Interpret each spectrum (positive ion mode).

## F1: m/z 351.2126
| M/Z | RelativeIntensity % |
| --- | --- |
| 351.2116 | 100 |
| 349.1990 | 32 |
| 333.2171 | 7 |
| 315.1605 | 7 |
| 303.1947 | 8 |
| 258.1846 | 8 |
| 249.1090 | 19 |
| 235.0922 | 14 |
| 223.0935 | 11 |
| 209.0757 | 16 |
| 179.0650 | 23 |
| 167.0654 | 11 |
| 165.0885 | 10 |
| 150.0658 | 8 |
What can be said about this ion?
Formula: undetermined. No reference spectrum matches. RT 6.6 min.

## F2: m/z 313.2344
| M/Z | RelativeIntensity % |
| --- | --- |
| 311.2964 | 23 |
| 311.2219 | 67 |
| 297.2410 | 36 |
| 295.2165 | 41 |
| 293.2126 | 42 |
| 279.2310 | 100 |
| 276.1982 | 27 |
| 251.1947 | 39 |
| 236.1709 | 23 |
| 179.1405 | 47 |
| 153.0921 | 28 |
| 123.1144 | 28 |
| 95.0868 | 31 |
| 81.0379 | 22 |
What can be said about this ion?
Small ions: 95.0868 C7H11+. Formula: undetermined. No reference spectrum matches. RT 6.8 min.

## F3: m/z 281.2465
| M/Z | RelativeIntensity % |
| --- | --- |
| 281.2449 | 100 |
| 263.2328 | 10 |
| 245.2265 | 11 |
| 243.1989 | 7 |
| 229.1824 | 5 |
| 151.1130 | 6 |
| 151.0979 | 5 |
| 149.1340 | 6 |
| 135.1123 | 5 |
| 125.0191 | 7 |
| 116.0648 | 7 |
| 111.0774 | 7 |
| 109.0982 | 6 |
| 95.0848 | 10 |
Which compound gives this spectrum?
Tentative composition C18H33O2+. RT 6.6 min.

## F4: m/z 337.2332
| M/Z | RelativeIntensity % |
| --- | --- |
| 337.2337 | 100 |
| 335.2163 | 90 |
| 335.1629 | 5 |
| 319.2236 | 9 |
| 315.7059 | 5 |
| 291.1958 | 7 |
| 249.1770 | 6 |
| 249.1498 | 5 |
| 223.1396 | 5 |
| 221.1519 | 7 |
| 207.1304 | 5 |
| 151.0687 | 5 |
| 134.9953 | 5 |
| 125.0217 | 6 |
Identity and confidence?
Ranked ion formulas (unconfirmed): C15H33N2O6+, score 0.11. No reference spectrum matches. RT 6.9 min.

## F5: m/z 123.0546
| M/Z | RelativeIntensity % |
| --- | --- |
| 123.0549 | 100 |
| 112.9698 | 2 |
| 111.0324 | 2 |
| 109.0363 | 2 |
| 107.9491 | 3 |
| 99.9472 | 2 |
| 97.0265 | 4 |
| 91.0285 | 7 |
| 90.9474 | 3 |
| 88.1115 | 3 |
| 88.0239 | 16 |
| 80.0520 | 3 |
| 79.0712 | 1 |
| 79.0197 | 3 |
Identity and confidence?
Tentative composition C6H7N2O+. This scan alone may not settle the call. RT 6.6 min.

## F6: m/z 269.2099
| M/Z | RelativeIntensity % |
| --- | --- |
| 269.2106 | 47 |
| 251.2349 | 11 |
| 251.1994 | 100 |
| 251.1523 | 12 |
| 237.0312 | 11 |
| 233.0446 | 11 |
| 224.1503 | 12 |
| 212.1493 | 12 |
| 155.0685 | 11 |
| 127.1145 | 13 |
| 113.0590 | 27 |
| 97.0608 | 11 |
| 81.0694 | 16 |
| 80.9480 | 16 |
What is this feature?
Mass differences fit H2O to 251.1994, C2H7N to 224.1503. Formula: undetermined. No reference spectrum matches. RT 6.5 min.

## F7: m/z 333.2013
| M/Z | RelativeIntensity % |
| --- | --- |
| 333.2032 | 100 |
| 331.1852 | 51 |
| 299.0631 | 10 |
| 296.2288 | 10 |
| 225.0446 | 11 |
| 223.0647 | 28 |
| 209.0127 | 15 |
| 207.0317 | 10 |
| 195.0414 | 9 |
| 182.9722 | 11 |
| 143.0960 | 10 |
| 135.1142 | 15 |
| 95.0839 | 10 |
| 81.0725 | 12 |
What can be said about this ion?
Formula: undetermined. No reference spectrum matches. RT 7.0 min.

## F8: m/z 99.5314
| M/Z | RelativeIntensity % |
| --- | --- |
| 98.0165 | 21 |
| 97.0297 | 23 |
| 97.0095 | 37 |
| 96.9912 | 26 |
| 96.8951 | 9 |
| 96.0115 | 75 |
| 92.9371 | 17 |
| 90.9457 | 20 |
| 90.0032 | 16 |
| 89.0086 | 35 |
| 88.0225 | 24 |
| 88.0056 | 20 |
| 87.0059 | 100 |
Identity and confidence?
Formula: undetermined. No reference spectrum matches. RT 7.1 min.

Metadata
Instrument: maXis
Sample: run type: blank
Study: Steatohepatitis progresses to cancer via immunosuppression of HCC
